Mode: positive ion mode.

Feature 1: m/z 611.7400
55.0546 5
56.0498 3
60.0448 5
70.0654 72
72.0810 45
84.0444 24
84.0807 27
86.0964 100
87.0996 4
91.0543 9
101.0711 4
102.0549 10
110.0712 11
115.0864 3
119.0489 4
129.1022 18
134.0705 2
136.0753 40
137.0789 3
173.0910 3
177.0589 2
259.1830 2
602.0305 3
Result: By mass alone: 136.0753 C8H10NO+, 129.1022 C6H13N2O+, 110.0712 C5H8N3+, 102.0549 C4H8NO2+, 91.0543 C7H7+, 86.0964 C5H12N+, 84.0807 C5H10N+, 84.0444 C4H6NO+, 72.0810 C4H10N+, 70.0654 C4H8N+, 55.0546 C4H7+. Commonly read as 136.0753 (tyrosine immonium), 86.0964 (leucine or isoleucine immonium), 84.0807 (lysine or pipecolate immonium), though other structures fit. Retention 4.3 min.

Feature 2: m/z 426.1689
69.9407 4
97.9774 4
108.0875 4
280.0995 100 C14H18NO3S+
281.1038 11
282.1148 18 C14H20NO3S+
408.1571 9 C19H26N3O5S+ loss of H2O
409.1453 6
Result: Tentative composition C19H28N3O6S+. Confidence 0.58. Retention 4.0 min.
Chance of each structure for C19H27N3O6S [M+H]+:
- NC(CCC(=O)NC(CSCCCc1ccccc1)C(=O)NCC(=O)O)C(=O)O (18%)
- something else (82%)

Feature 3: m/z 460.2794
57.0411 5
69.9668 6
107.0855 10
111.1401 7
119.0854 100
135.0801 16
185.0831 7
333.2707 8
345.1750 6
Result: By mass alone: 135.0801 C9H11O+, 119.0854 C9H11+, 107.0855 C8H11+. Ranked ion formulas (unconfirmed): C25H38N3O5+ (score 0.09, explains 61%). Retention 6.0 min.

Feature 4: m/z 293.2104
67.0541 8 C5H7+
93.0698 8 C7H9+
95.0495 9 C6H7O+
151.1116 38 C10H15O+
293.2094 100 precursor
Result: C18H29O3+; most likely C18H28O3 as [M+H]+. No structure assigned. Confidence 0.74. Retention 5.8 min.

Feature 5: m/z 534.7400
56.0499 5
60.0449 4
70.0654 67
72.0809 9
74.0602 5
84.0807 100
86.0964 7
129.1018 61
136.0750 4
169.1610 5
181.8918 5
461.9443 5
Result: By mass alone: 129.1018 C6H13N2O+, 86.0964 C5H12N+, 84.0807 C5H10N+, 72.0809 C4H10N+, 70.0654 C4H8N+, 56.0499 C3H6N+. Commonly read as 84.0807 (lysine or pipecolate immonium), 70.0654 (proline immonium), though other structures fit. Retention 3.5 min.

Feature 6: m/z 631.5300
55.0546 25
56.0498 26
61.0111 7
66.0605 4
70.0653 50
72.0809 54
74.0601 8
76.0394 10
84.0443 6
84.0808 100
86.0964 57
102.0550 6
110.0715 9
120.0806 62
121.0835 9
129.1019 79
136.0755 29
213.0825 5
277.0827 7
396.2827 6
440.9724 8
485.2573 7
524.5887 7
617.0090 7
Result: By mass alone: 136.0755 C8H10NO+, 129.1019 C6H13N2O+, 120.0806 C8H10N+, 110.0715 C5H8N3+, 102.0550 C4H8NO2+, 86.0964 C5H12N+, 84.0808 C5H10N+, 84.0443 C4H6NO+, 76.0394 C2H6NO2+, 74.0601 C3H8NO+, 72.0809 C4H10N+, 70.0653 C4H8N+, 56.0498 C3H6N+, 55.0546 C4H7+. Commonly read as 136.0755 (tyrosine immonium), 120.0806 (phenylalanine immonium), 86.0964 (leucine or isoleucine immonium), though other structures fit. Retention 4.2 min.

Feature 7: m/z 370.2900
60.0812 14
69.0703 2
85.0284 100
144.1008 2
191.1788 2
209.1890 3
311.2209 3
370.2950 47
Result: By mass alone: 85.0284 C4H5O2+, 60.0812 C3H10N+. Commonly read as 85.0284 (the acylcarnitine marker), though other structures fit. Retention 5.6 min.

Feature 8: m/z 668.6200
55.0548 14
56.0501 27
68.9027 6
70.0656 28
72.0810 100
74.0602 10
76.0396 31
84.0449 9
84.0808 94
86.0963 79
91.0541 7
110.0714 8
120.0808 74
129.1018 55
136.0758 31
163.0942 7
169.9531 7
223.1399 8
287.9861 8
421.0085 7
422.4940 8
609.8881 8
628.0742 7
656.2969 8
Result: By mass alone: 136.0758 C8H10NO+, 129.1018 C6H13N2O+, 120.0808 C8H10N+, 110.0714 C5H8N3+, 91.0541 C7H7+, 86.0963 C5H12N+, 84.0808 C5H10N+, 84.0449 C4H6NO+, 76.0396 C2H6NO2+, 74.0602 C3H8NO+, 72.0810 C4H10N+, 70.0656 C4H8N+. Commonly read as 136.0758 (tyrosine immonium), 120.0808 (phenylalanine immonium), 86.0963 (leucine or isoleucine immonium), though other structures fit. Ranked ion formulas (unconfirmed): C41H82NO5+ (score 0.30, explains 60%). Retention 4.2 min.

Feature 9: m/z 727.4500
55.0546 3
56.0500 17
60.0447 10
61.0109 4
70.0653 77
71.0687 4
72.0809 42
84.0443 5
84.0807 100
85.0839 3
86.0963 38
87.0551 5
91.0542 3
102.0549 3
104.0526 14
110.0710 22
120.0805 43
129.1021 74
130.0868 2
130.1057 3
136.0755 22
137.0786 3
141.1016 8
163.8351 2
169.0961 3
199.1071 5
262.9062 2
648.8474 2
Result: By mass alone: 136.0755 C8H10NO+, 129.1021 C6H13N2O+, 120.0805 C8H10N+, 110.0710 C5H8N3+, 87.0551 C3H7N2O+, 86.0963 C5H12N+, 84.0807 C5H10N+, 84.0443 C4H6NO+, 72.0809 C4H10N+, 70.0653 C4H8N+, 60.0447 C2H6NO+, 56.0500 C3H6N+. Commonly read as 136.0755 (tyrosine immonium), 120.0805 (phenylalanine immonium), 110.0710 (histidine immonium), though other structures fit. Retention 4.2 min.

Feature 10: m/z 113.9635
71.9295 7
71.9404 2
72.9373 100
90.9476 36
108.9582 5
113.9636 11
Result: Likely inorganic or metal-containing ion. Confidence 0.80. Retention 5.0 min.

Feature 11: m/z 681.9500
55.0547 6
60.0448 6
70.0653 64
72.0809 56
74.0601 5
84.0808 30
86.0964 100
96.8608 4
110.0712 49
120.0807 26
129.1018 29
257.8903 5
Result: By mass alone: 129.1018 C6H13N2O+, 120.0807 C8H10N+, 110.0712 C5H8N3+, 86.0964 C5H12N+, 84.0808 C5H10N+, 74.0601 C3H8NO+, 72.0809 C4H10N+, 70.0653 C4H8N+, 60.0448 C2H6NO+, 55.0547 C4H7+. Commonly read as 120.0807 (phenylalanine immonium), 110.0712 (histidine immonium), 86.0964 (leucine or isoleucine immonium), though other structures fit. Retention 4.4 min.

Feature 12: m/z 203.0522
119.9569 9
125.0054 37 C6H5OS+ loss of C6H6
144.8221 6
186.0493 54 C12H10S+•
192.9111 8
203.0522 100 precursor
Result: [M+H]+ of C12H10OS, probably Diphenylsulfoxide, [O-][S+](c1ccccc1)c1ccccc1. Likely class: Benzene and substituted derivatives. Confidence 0.79. Retention 4.1 min.
Chance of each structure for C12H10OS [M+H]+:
- Diphenylsulfoxide, [O-][S+](c1ccccc1)c1ccccc1 (79%)
- something else (21%)

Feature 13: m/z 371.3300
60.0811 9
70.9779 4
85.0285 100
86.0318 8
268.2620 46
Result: By mass alone: 85.0285 C4H5O2+, 60.0811 C3H10N+. Commonly read as 85.0285 (the acylcarnitine marker), though other structures fit. Retention 5.5 min.

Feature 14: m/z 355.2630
50.8945 2
93.0697 6 C7H9+
95.0857 3 C7H11+
101.0603 4 C5H9O2+
105.0697 6 C8H9+
107.0857 15 C8H11+
109.1005 3 C8H13+
119.0856 6 C9H11+
121.1009 4 C9H13+
127.0397 3
127.0490 3
133.1013 6 C10H13+
145.1004 6 C11H13+
147.1172 5 C11H15+
147.9279 3
159.1168 5 C12H15+
161.1330 7 C12H17+
199.1486 6 C15H19+
213.1634 15 C16H21+
227.1798 4 C17H23+
245.1539 6 C16H21O2+
254.2032 5 C19H26+•
334.8608 3
337.2505 5
344.8105 3
355.2631 100 precursor
Result: C24H35O2+; most likely C24H38O4 as [M+H-2H2O]+. No structure assigned. Likely class: Steroids and steroid derivatives. Confidence 0.71. Retention 4.9 min.
Chance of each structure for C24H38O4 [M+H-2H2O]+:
- CC(CCC(=O)O)C1CCC2C3C(O)CC4CCC=CC4(C)C3CC(O)C12C (6%)
- Apocholic acid, CC(CCC(=O)O)C1CCC2=C3CCC4CC(O)CCC4(C)C3CC(O)C21C (6%)
- something else (88%)

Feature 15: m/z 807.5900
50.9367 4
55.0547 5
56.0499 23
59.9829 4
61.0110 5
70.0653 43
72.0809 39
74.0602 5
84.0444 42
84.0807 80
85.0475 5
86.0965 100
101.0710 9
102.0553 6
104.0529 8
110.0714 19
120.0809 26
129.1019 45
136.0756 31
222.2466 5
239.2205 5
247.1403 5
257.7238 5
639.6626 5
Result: By mass alone: 136.0756 C8H10NO+, 129.1019 C6H13N2O+, 120.0809 C8H10N+, 110.0714 C5H8N3+, 102.0553 C4H8NO2+, 101.0710 C4H9N2O+, 86.0965 C5H12N+, 84.0807 C5H10N+, 84.0444 C4H6NO+, 74.0602 C3H8NO+, 72.0809 C4H10N+, 70.0653 C4H8N+, 56.0499 C3H6N+, 55.0547 C4H7+. Commonly read as 136.0756 (tyrosine immonium), 120.0809 (phenylalanine immonium), 110.0714 (histidine immonium), though other structures fit. Retention 4.5 min.

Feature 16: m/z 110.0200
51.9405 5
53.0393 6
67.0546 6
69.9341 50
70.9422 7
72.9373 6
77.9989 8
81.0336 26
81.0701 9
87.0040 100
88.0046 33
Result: Unknown. Retention 0.6 min.

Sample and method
Source: Mus musculus
Acquired on: Q Exactive
Sample: extract: methanol-water (1:1); method: C18 reverse phase, positive ESI, Q Exactive; material: uterus; sex: female
Dataset: ABX 3D Mouse Plates 17-21
Repository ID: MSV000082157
